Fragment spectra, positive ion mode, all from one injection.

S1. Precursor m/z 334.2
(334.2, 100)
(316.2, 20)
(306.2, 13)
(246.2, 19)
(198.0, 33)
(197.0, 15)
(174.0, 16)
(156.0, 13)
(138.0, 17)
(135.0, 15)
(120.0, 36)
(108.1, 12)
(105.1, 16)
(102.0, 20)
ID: Tentative composition C19H28NO4+. A better scan would help confirm this. Retention time: 175 s.

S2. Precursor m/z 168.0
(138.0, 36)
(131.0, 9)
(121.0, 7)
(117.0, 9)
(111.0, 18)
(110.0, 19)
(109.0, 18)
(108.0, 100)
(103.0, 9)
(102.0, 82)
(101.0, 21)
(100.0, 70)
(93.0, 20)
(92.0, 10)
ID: Probably not a sample metabolite as such: magnesium adduct ion, MgC5H8N2OS+. Retention time: 166 s.

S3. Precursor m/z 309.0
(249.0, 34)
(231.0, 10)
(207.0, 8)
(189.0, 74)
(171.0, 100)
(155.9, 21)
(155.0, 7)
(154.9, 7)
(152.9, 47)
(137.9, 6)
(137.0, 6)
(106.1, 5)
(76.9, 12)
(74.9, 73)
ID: Likely inorganic or metal-containing ion. Retention time: 185 s.

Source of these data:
Instrument: Maxis II HD Bruker q-TOF
Run details: run type: standard
Project: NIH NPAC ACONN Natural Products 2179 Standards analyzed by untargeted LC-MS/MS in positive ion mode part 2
